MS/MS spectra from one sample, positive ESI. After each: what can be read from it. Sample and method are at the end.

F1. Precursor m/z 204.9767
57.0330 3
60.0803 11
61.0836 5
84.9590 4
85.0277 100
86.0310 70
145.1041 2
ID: No confident match or formula. Elutes at 100 s.

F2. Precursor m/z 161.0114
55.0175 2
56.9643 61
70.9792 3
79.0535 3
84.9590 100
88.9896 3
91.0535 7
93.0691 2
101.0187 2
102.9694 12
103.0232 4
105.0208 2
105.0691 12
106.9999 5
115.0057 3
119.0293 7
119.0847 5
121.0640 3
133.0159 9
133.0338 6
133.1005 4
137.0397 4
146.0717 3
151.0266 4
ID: Reads as metal adduct ion. (p = 0.68). Elutes at 104 s.

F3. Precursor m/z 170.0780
51.9028 4
54.0338 3
55.0177 4 C3H3O+
55.9340 20
56.0491 5 C3H6N+
56.9644 11
65.0381 7 C5H5+
67.0540 4 C5H7+
68.0490 6 C4H6N+
70.0646 11 C4H8N+
80.0485 5 C5H6N+
82.0646 9 C5H8N+
92.0487 53 C6H6N+
93.0565 100 C6H7N+•
96.0801 8 C6H10N+
98.0594 5 C5H8NO+
98.9746 5
110.0591 5 C6H8NO+
115.0539 5
124.0747 14 C7H10NO+
124.1112 7
130.8713 4
142.0854 5 C7H12NO2+
153.0688 6
155.0834 5
170.0801 26 C8H12NO3+ precursor
ID: Likely formula C8H11NO3 ([M+H]+, ion C8H12NO3+). (p = 0.85). Elutes at 98 s.

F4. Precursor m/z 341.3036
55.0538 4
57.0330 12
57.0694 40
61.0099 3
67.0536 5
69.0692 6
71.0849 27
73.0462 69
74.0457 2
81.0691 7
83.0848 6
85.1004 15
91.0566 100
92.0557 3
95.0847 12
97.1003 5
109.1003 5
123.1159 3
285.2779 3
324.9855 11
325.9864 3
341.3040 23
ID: Ion formula C21H41O3+; adduct and structure open. A better scan would help confirm this. Some main peaks are unassigned, so the spectrum may be mixed. Elutes at 98 s.

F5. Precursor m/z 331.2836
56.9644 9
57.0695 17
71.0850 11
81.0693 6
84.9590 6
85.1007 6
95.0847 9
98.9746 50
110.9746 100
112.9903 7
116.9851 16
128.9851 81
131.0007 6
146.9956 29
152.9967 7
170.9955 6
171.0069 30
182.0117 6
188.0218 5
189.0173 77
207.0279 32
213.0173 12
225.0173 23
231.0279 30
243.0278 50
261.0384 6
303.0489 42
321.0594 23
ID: Ion formula C19H39O4+; adduct and structure open. Some main peaks are unassigned, so the spectrum may be mixed. Elutes at 102 s.

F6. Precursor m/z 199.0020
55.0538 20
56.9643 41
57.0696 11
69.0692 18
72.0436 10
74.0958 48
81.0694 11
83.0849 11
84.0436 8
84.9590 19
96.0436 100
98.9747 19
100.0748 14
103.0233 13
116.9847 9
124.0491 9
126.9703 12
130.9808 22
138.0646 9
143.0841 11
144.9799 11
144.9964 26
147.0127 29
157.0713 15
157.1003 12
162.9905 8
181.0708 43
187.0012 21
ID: Not annotated. Elutes at 103 s.

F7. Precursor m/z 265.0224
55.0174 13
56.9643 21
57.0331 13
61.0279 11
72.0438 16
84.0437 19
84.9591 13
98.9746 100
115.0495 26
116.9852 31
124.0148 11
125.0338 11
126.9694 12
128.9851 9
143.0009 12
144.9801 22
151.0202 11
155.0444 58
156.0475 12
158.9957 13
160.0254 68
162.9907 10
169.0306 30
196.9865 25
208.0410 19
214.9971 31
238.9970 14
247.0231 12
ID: Reads as calcium adduct ion (CaC7H13O8+). A better scan would help confirm this. (p = 0.90). Elutes at 102 s.

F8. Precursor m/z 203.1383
55.0539 4
56.9643 6
58.0647 3
60.0441 2
67.0536 2
70.0645 2
72.0438 16 C3H6NO+
72.0802 11 C4H10N+
84.0801 23 C5H10N+
84.9588 3
85.0277 4
91.0534 3
98.0590 3
98.9745 5
100.0749 100 C5H10NO+
105.0690 3
114.0904 27 C6H12NO+
116.0700 3
116.9851 4
119.0846 3
126.0904 10 C7H12NO+
130.9812 4
131.0181 3
133.0199 2
143.1169 20 C7H15N2O+
155.0442 4
169.0305 5
203.1386 12 C9H19N2O3+ precursor
ID: Tentatively N-Acetylisoputreanine, CC(=O)NCCCNCCCC(=O)O (C9H18N2O3, [M+H]+). A better scan would help confirm this. (p = 0.62). Elutes at 103 s.
Ranked candidates for C9H18N2O3 [M+H]+: 62% N-Acetylisoputreanine, CC(=O)NCCCNCCCC(=O)O | 38% none of these

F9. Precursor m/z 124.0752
53.0382 11 C4H5+
54.0335 5 C3H4N+
54.0416 3
55.0175 4
55.0289 4
55.0538 5 C4H7+
56.0492 4
56.9643 8
68.0488 23 C4H6N+
69.0442 5
78.0331 16 C5H4N+
79.0364 3
79.0536 11 C6H7+
80.0488 47 C5H6N+
81.0521 42
81.0568 6
82.0643 6 C5H8N+
87.9930 5
95.0483 3
96.0436 100 C5H6NO+
96.0799 10 C6H10N+
97.0469 11
106.0035 6
106.0642 5 C7H8N+
108.0434 9 C6H6NO+
109.0513 29 C6H7NO+•
112.0384 83
124.0748 83 C7H10NO+ precursor
ID: Likely formula C7H9NO ([M+H]+, ion C7H10NO+). (p = 0.71). Elutes at 103 s.

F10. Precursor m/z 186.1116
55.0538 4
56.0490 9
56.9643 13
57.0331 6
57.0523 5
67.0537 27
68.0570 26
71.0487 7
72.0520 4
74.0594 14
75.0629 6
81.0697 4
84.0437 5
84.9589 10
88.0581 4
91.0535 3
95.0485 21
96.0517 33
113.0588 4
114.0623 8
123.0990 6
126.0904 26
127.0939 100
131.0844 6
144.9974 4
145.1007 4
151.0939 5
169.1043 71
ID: Ion formula C9H16NO3+; adduct and structure open. A better scan would help confirm this. Some main peaks are unassigned, so the spectrum may be mixed. Elutes at 99 s.

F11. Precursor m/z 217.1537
56.9643 9
60.0439 11 C2H6NO+
60.0551 17
70.0645 100 C4H8N+
71.0485 19 C4H7O+
72.0801 15 C4H10N+
74.0229 9 C2H4NO2+
84.0800 45 C5H10N+
84.9589 5
88.0750 6 C4H10NO+
95.0595 6 C5H7N2+
97.0751 5 C5H9N2+
112.0747 20 C6H10NO+
112.0859 17
113.0700 7 C5H9N2O+
114.0903 10 C6H12NO+
115.0856 31 C5H11N2O+
116.0697 47 C5H10NO2+
130.0854 9 C6H12NO2+
130.0965 8
130.1216 5 C7H16NO+
157.0961 17 C7H13N2O2+
158.0800 65 C7H12NO3+
158.0921 13
175.1178 17
175.1436 6 C8H19N2O2+
200.1017 13
217.1538 15 C10H21N2O3+ precursor
ID: Likely formula C10H20N2O3 ([M+H]+, ion C10H21N2O3+). Class: Carboxylic acids and derivatives. (p = 0.83). Elutes at 98 s.

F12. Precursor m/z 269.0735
55.0539 10 C4H7+
57.0694 12 C4H9+
67.0537 8 C5H7+
69.0691 14 C5H9+
71.0848 8 C5H11+
72.0436 8 C3H6NO+
81.0691 11 C6H9+
93.0692 6 C7H9+
107.0850 5 C8H11+
110.0702 100
114.0538 12 C5H8NO2+
131.0848 7
156.0754 46
180.1922 6
206.1010 7
214.7635 6
242.9247 8
269.0710 76 C9H14N2NaO6+ precursor
ID: Likely 5,6-Dihydrouridine, O=C1CCN(C2OC(CO)C(O)C2O)C(=O)N1 (C9H14N2O6, [M+Na]+). Another ion of the same compound would help confirm this. (p = 0.70). Elutes at 103 s.

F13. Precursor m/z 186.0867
55.0538 8 C4H7+
56.0490 14 C3H6N+
56.9642 12
67.0537 41 C5H7+
70.0645 11 C4H8N+
71.0485 12 C4H7O+
72.0438 12 C3H6NO+
72.0801 14 C4H10N+
74.0594 18 C3H8NO+
84.0436 20 C4H6NO+
84.0801 9 C5H10N+
84.9589 18
87.0545 26 C3H7N2O+
95.0483 44 C6H7O+
98.0592 9 C5H8NO+
106.0642 7
113.0588 10 C6H9O2+
115.0498 9 C4H7N2O2+
122.0957 12
126.0545 8 C6H8NO2+
126.0904 100
140.0808 11 C6H10N3O+
140.1062 10
140.1424 7
150.0902 8
158.0114 7
168.1009 76
186.0872 42 C7H12N3O3+ precursor
ID: Tentative composition C7H12N3O3+. The call may need more than this one scan. (p = 0.77). Elutes at 100 s.

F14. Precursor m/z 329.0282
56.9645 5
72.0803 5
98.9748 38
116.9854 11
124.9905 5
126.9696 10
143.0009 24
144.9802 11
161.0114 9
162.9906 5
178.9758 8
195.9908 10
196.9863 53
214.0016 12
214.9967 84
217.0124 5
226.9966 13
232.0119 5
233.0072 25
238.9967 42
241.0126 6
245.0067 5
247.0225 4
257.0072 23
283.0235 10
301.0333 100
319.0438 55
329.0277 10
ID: Reads as metal adduct ion. (p = 0.74). Elutes at 103 s.

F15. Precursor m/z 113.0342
53.0018 2
56.9643 12
57.0330 3
62.9285 5
65.0381 2
67.0172 4
67.0537 10
68.0124 5 C3H2NO+
68.0489 2
70.0281 100 C3H4NO+
70.0645 4
71.0486 4
95.0157 2
95.0232 7 C4H3N2O+
95.0486 2
96.0072 59 C4H2NO2+
97.0068 3
99.0024 3
113.0337 77 C4H5N2O2+ precursor
ID: Tentatively Uracil, O=c1cc[nH]c(=O)[nH]1 (C4H4N2O2, [M+H]+). (p = 0.61). Elutes at 99 s.
Ranked candidates for C4H4N2O2 [M+H]+: 61% Uracil, O=c1cc[nH]c(=O)[nH]1 | 39% none of these

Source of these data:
Species: Homo sapiens
Instrument: Orbitrap Fusion Lumos
Study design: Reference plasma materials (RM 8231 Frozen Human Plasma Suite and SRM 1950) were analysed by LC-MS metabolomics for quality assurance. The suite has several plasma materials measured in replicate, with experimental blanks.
Method: C18 HSS T3, positive mode
Extract: cold ethanol protein precipitation
Material: plasma (NIST RM 8231 suite)
Group: suite 2 material B
Dataset: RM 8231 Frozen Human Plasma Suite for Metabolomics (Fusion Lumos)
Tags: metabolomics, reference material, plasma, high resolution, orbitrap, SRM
